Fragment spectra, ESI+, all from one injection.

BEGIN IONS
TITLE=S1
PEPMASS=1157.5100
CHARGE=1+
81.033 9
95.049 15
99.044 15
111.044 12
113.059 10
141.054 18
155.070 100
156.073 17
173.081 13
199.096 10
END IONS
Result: Low-mass fragments fit 173.081 C8H13O4+, 155.070 C8H11O3+, 141.054 C7H9O3+, 113.059 C6H9O2+, 111.044 C6H7O2+, 99.044 C5H7O2+, 95.049 C6H7O+, 81.033 C5H5O+. RT = 6.1 min

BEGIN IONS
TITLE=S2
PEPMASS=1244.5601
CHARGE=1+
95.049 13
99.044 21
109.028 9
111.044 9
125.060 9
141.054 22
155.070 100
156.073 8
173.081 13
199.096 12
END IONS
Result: Low-mass fragments fit 155.070 C8H11O3+, 141.054 C7H9O3+, 125.060 C7H9O2+, 111.044 C6H7O2+, 109.028 C6H5O2+, 99.044 C5H7O2+, 95.049 C6H7O+. RT = 5.4 min

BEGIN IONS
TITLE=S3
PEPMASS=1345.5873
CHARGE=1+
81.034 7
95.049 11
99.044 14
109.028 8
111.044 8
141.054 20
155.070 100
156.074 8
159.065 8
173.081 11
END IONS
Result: Low-mass fragments fit 159.065 C7H11O4+, 155.070 C8H11O3+, 141.054 C7H9O3+, 111.044 C6H7O2+, 109.028 C6H5O2+, 99.044 C5H7O2+, 95.049 C6H7O+, 81.034 C5H5O+. RT = 5.0 min

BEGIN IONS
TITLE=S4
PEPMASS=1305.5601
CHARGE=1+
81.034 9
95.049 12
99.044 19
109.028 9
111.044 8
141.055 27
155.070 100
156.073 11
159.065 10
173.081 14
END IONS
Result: Low-mass fragments fit 173.081 C8H13O4+, 159.065 C7H11O4+, 155.070 C8H11O3+, 141.055 C7H9O3+, 111.044 C6H7O2+, 109.028 C6H5O2+, 99.044 C5H7O2+, 95.049 C6H7O+, 81.034 C5H5O+. RT = 5.1 min

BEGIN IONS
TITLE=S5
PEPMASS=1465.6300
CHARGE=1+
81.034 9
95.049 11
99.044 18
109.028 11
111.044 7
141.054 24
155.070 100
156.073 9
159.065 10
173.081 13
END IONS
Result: Low-mass fragments fit 173.081 C8H13O4+, 159.065 C7H11O4+, 155.070 C8H11O3+, 141.054 C7H9O3+, 111.044 C6H7O2+, 109.028 C6H5O2+, 99.044 C5H7O2+, 95.049 C6H7O+, 81.034 C5H5O+. RT = 5.0 min

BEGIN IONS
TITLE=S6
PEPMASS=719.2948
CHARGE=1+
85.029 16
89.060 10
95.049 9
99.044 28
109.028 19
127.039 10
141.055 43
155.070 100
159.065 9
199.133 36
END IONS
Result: Low-mass fragments fit 159.065 C7H11O4+, 155.070 C8H11O3+, 141.055 C7H9O3+, 127.039 C6H7O3+, 109.028 C6H5O2+, 99.044 C5H7O2+, 95.049 C6H7O+, 89.060 C4H9O2+, 85.029 C4H5O2+. RT = 4.4 min

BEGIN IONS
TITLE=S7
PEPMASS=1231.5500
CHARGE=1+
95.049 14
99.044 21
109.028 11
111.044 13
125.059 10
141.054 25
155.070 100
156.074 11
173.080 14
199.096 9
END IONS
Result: Low-mass fragments fit 155.070 C8H11O3+, 141.054 C7H9O3+, 125.059 C7H9O2+, 111.044 C6H7O2+, 109.028 C6H5O2+, 99.044 C5H7O2+, 95.049 C6H7O+. RT = 5.1 min

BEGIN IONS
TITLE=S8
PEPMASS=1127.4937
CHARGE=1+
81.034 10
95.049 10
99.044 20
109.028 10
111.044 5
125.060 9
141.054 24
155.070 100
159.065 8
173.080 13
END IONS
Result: Tentatively Demethyl chromomycin A4, COC(C(=O)C(O)C(C)O)C1Cc2cc3cc(OC4CC(OC5CC(O)C(OC)C(C)O5)C(OC(C)=O)C(C)O4)c(C)c(O)c3c(O)c2C(=O)C1OC1CC(OC2CC(OC3CC(C)(O)C(O)C(C)O3)C(O)C(C)O2)C(O)CO1 or a related isomer (C54H78O25, [M+H]+). (p = 0.51). RT = 4.5 min.
Peak assignments: 81.034: C5H5O+; 95.049: C6H7O+; 99.044: C5H7O2+; 109.028: C6H5O2+; 111.044: C6H7O2+; 125.060: C7H9O2+; 141.054: C7H9O3+; 155.070: C8H11O3+; 159.065: C7H11O4+; 173.080: C8H13O4+

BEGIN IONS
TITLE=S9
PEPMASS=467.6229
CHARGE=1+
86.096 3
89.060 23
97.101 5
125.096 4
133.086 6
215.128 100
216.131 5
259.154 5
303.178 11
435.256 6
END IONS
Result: Low-mass fragments fit 133.086 C6H13O3+, 89.060 C4H9O2+. Possible markers: 89.060 (polyethylene glycol unit). RT = 3.9 min

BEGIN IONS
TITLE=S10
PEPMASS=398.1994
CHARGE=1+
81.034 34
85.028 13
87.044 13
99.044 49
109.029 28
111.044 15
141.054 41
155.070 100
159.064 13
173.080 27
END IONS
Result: Ranked ion formulas (unconfirmed): C20H32NO5S+, score 0.75. If right, neutral C20H31NO5S, [M+H]+. If C20H32NO5S+: fragment formulas: 173.080 C8H13O4+, 159.064 C7H11O4+, 155.070 C8H11O3+, 141.054 C7H9O3+, 111.044 C6H7O2+, 109.029 C6H5O2+, 99.044 C5H7O2+, 87.044 C4H7O2+, 85.028 C4H5O2+, 81.034 C5H5O+. RT = 4.5 min

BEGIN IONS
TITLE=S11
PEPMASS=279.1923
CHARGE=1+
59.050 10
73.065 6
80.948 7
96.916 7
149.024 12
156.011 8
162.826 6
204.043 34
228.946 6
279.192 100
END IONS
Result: Low-mass fragments fit 73.065 C4H9O+, 59.050 C3H7O+. RT = 4.1 min

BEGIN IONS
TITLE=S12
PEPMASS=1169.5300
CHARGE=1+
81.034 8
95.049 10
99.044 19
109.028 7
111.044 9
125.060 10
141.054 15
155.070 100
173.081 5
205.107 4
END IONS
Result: Low-mass fragments fit 155.070 C8H11O3+, 141.054 C7H9O3+, 125.060 C7H9O2+, 111.044 C6H7O2+, 109.028 C6H5O2+, 99.044 C5H7O2+, 95.049 C6H7O+, 81.034 C5H5O+. RT = 6.0 min

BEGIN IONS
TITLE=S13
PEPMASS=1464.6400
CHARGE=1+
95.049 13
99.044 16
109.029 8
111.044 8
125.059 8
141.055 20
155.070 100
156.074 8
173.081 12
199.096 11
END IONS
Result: Low-mass fragments fit 173.081 C8H13O4+, 155.070 C8H11O3+, 141.055 C7H9O3+, 125.059 C7H9O2+, 111.044 C6H7O2+, 109.029 C6H5O2+, 99.044 C5H7O2+, 95.049 C6H7O+. RT = 5.2 min

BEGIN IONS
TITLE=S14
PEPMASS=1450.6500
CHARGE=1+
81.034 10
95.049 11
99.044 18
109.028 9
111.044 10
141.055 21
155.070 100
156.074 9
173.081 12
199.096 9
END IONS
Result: Low-mass fragments fit 173.081 C8H13O4+, 155.070 C8H11O3+, 141.055 C7H9O3+, 111.044 C6H7O2+, 109.028 C6H5O2+, 99.044 C5H7O2+, 95.049 C6H7O+, 81.034 C5H5O+. RT = 5.3 min

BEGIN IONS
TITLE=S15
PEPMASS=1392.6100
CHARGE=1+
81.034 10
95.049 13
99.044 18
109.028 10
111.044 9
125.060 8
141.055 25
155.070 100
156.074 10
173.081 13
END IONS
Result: Low-mass fragments fit 173.081 C8H13O4+, 155.070 C8H11O3+, 141.055 C7H9O3+, 125.060 C7H9O2+, 111.044 C6H7O2+, 109.028 C6H5O2+, 99.044 C5H7O2+, 95.049 C6H7O+, 81.034 C5H5O+. RT = 5.0 min

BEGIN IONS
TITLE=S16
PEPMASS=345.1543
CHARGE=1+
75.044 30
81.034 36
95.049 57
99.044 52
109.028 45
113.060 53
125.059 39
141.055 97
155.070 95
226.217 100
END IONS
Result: Ion formula C16H25O8+; adduct and structure open. This scan alone may not settle the call. (p = 0.91). RT = 4.8 min.
Peak assignments: 75.044: C3H7O2+; 81.034: C5H5O+; 95.049: C6H7O+; 99.044: C5H7O2+; 109.028: C6H5O2+; 113.060: C6H9O2+; 125.059: C7H9O2+; 141.055: C7H9O3+; 155.070: C8H11O3+

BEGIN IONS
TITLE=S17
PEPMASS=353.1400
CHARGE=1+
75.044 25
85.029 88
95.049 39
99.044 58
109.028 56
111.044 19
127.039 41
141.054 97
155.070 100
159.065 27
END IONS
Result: Low-mass fragments fit 159.065 C7H11O4+, 155.070 C8H11O3+, 141.054 C7H9O3+, 127.039 C6H7O3+, 111.044 C6H7O2+, 109.028 C6H5O2+, 99.044 C5H7O2+, 95.049 C6H7O+, 85.029 C4H5O2+, 75.044 C3H7O2+. RT = 5.4 min

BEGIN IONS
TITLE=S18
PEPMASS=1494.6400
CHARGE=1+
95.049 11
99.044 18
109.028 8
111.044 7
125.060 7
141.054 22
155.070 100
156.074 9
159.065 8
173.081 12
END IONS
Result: Low-mass fragments fit 173.081 C8H13O4+, 159.065 C7H11O4+, 155.070 C8H11O3+, 141.054 C7H9O3+, 125.060 C7H9O2+, 111.044 C6H7O2+, 109.028 C6H5O2+, 99.044 C5H7O2+, 95.049 C6H7O+. RT = 5.1 min

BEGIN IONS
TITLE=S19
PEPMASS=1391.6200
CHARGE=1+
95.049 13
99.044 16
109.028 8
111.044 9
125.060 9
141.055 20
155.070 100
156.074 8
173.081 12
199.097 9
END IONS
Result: Low-mass fragments fit 173.081 C8H13O4+, 155.070 C8H11O3+, 141.055 C7H9O3+, 125.060 C7H9O2+, 111.044 C6H7O2+, 109.028 C6H5O2+, 99.044 C5H7O2+, 95.049 C6H7O+. RT = 5.7 min

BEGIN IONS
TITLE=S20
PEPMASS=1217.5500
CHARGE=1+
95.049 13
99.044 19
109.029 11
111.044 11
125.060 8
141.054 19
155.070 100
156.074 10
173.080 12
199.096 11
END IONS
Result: Low-mass fragments fit 155.070 C8H11O3+, 141.054 C7H9O3+, 125.060 C7H9O2+, 111.044 C6H7O2+, 109.029 C6H5O2+, 99.044 C5H7O2+, 95.049 C6H7O+. RT = 5.5 min

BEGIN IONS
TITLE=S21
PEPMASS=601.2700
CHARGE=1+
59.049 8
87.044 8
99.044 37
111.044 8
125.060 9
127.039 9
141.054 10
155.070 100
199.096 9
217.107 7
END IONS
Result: Best ion formula, uncertain: C25H45O16+. (p = 0.64). RT = 6.1 min.
Peak assignments: 59.049: C3H7O+; 87.044: C4H7O2+; 99.044: C5H7O2+; 111.044: C6H7O2+; 125.060: C7H9O2+; 127.039: C6H7O3+; 141.054: C7H9O3+; 155.070: C8H11O3+; 199.096: C10H15O4+; 217.107: C10H17O5+

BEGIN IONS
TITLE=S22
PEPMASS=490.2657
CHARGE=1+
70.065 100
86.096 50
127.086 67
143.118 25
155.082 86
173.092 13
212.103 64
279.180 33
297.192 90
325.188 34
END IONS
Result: Tentatively CC(C)CC(NC(=O)C1CCCN1C(=O)CN)C(=O)NCC(=O)NC(Cc1ccccc1)C(=O)O or a related isomer (C24H35N5O6, [M+H]+). Likely class: Polypeptides. (p = 0.51). RT = 3.1 min.
Peak assignments: 70.065: C4H8N+; 86.096: C5H12N+; 127.086: C6H11N2O+; 143.118: C7H15N2O+; 155.082: C7H11N2O2+; 173.092: C7H13N2O3+; 212.103: C9H14N3O3+; 279.180: C13H27O6+; 297.192: C14H25N4O3+; 325.188: C15H25N4O4+

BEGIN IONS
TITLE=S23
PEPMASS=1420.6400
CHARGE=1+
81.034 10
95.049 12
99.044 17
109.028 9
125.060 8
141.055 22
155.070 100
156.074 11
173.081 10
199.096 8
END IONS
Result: Low-mass fragments fit 173.081 C8H13O4+, 155.070 C8H11O3+, 141.055 C7H9O3+, 125.060 C7H9O2+, 109.028 C6H5O2+, 99.044 C5H7O2+, 95.049 C6H7O+, 81.034 C5H5O+. RT = 5.1 min

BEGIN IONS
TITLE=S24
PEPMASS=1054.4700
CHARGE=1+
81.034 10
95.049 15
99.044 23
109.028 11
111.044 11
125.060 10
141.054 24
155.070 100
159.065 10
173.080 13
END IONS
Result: Best ion formula, uncertain: C47H76NO25+. (p = 0.58). RT = 5.0 min.
Peak assignments: 81.034: C5H5O+; 95.049: C6H7O+; 99.044: C5H7O2+; 109.028: C6H5O2+; 111.044: C6H7O2+; 125.060: C7H9O2+; 141.054: C7H9O3+; 155.070: C8H11O3+; 159.065: C7H11O4+; 173.080: C8H13O4+

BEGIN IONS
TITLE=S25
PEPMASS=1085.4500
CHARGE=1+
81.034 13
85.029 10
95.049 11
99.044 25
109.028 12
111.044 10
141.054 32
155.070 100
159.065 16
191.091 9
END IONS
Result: Ion C44H77O30+, likely [2M+H]+ of C22H38O15; structure open. This ion alone may not settle the call. (p = 0.78). RT = 4.5 min.
Peak assignments: 81.034: C5H5O+; 85.029: C4H5O2+; 95.049: C6H7O+; 99.044: C5H7O2+; 109.028: C6H5O2+; 111.044: C6H7O2+; 141.054: C7H9O3+; 155.070: C8H11O3+; 159.065: C7H11O4+; 191.091: C8H15O5+

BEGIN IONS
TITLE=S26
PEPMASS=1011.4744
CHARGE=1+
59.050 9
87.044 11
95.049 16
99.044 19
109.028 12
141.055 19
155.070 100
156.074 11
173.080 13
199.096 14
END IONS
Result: Low-mass fragments fit 155.070 C8H11O3+, 141.055 C7H9O3+, 109.028 C6H5O2+, 99.044 C5H7O2+, 95.049 C6H7O+, 87.044 C4H7O2+, 59.050 C3H7O+. RT = 5.7 min

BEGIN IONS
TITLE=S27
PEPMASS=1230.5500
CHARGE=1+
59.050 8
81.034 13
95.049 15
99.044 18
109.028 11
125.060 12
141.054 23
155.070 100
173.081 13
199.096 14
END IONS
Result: Low-mass fragments fit 155.070 C8H11O3+, 141.054 C7H9O3+, 125.060 C7H9O2+, 109.028 C6H5O2+, 99.044 C5H7O2+, 95.049 C6H7O+, 81.034 C5H5O+, 59.050 C3H7O+. RT = 5.8 min

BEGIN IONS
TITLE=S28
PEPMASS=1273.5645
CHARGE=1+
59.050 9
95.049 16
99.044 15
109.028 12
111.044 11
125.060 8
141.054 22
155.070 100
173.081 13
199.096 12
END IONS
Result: Low-mass fragments fit 173.081 C8H13O4+, 155.070 C8H11O3+, 141.054 C7H9O3+, 125.060 C7H9O2+, 111.044 C6H7O2+, 109.028 C6H5O2+, 99.044 C5H7O2+, 95.049 C6H7O+, 59.050 C3H7O+. RT = 5.5 min

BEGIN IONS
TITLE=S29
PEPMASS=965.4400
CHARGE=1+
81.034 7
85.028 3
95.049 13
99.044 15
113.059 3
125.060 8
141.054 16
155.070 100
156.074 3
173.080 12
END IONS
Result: Low-mass fragments fit 155.070 C8H11O3+, 141.054 C7H9O3+, 125.060 C7H9O2+, 99.044 C5H7O2+, 95.049 C6H7O+, 81.034 C5H5O+. RT = 6.0 min

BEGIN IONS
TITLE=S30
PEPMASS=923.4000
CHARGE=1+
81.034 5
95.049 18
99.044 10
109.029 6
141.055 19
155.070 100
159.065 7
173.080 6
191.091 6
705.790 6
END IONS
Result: Low-mass fragments fit 159.065 C7H11O4+, 155.070 C8H11O3+, 141.055 C7H9O3+, 109.029 C6H5O2+, 99.044 C5H7O2+, 95.049 C6H7O+, 81.034 C5H5O+. RT = 6.1 min

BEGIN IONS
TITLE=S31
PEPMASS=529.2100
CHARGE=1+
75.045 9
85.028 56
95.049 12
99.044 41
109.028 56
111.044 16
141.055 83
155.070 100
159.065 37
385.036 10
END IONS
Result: Ranked ion formulas (unconfirmed): C32H30N2NaO4+, score 0.62. If right, neutral C32H30N2O4, [M+Na]+. If C32H30N2NaO4+: fragments: 159.065 C7H11O4+, 155.070 C8H11O3+, 141.055 C7H9O3+, 111.044 C6H7O2+, 109.028 C6H5O2+, 99.044 C5H7O2+, 95.049 C6H7O+, 85.028 C4H5O2+, 75.045 C3H7O2+. RT = 4.9 min

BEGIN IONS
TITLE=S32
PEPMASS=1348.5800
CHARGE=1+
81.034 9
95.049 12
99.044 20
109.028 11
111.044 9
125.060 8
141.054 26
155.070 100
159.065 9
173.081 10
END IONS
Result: Low-mass fragments fit 159.065 C7H11O4+, 155.070 C8H11O3+, 141.054 C7H9O3+, 125.060 C7H9O2+, 111.044 C6H7O2+, 109.028 C6H5O2+, 99.044 C5H7O2+, 95.049 C6H7O+, 81.034 C5H5O+. RT = 4.8 min

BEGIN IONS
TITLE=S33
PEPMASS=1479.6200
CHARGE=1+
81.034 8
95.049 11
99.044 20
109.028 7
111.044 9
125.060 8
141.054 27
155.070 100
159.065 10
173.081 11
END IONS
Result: Low-mass fragments fit 173.081 C8H13O4+, 159.065 C7H11O4+, 155.070 C8H11O3+, 141.054 C7H9O3+, 125.060 C7H9O2+, 111.044 C6H7O2+, 109.028 C6H5O2+, 99.044 C5H7O2+, 95.049 C6H7O+, 81.034 C5H5O+. RT = 5.1 min

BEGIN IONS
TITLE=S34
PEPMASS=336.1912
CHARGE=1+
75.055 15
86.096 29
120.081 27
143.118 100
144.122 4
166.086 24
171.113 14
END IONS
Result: Tentatively Gly-Leu-Phe, CC(C)CC(NC(=O)CN)C(=O)NC(Cc1ccccc1)C(=O)O or a related isomer (C17H25N3O4, [M+H]+). (p = 0.52). RT = 2.9 min.
Chance of each structure for C17H25N3O4 [M+H]+: Gly-Ile-Phe, CCC(C)C(NC(=O)CN)C(=O)NC(Cc1ccccc1)C(=O)O 0.22; Gly-Leu-Phe, CC(C)CC(NC(=O)CN)C(=O)NC(Cc1ccccc1)C(=O)O 0.19; none of these 0.59
Peak assignments: 75.055: C2H7N2O+; 86.096: C5H12N+; 120.081: C8H10N+; 143.118: C7H15N2O+; 166.086: C9H12NO2+; 171.113: C8H15N2O2+

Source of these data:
Organism or sample type: Homo sapiens
Acquired on: Q Exactive
Material: saliva
Time: waking
Extract: 80% methanol
Title: SEED - Saliva Dataset
